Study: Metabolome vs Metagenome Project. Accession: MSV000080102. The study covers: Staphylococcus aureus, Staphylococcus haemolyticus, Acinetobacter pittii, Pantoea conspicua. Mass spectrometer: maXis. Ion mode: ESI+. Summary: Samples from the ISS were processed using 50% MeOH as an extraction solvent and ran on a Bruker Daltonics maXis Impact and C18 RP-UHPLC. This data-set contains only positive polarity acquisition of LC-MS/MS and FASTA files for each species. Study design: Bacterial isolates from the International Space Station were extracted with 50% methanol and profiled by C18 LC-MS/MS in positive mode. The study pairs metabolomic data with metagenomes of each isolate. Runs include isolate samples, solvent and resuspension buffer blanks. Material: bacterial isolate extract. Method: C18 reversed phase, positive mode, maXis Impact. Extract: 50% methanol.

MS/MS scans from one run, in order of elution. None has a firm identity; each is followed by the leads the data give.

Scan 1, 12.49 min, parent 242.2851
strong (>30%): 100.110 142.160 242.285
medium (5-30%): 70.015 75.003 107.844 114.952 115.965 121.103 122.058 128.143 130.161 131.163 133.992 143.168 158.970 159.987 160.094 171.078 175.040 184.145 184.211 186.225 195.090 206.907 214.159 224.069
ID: Ion formula C16H36N+; adduct and structure open.

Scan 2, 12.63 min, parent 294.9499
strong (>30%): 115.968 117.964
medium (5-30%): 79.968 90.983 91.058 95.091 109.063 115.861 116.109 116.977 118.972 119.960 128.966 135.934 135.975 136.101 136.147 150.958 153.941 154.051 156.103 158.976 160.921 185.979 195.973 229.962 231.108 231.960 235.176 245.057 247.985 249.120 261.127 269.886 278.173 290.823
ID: Likely inorganic or metal-containing ion.

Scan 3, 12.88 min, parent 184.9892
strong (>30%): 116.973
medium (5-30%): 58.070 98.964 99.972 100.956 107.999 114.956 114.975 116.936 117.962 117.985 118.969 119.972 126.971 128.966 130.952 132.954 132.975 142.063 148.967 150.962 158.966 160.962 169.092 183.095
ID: Likely inorganic or metal-containing ion.

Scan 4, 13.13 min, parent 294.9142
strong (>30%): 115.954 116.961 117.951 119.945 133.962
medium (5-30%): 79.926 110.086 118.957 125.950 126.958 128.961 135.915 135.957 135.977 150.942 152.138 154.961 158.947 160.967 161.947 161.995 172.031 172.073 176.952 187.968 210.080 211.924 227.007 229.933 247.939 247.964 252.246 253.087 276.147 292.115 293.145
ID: Likely inorganic or metal-containing ion.
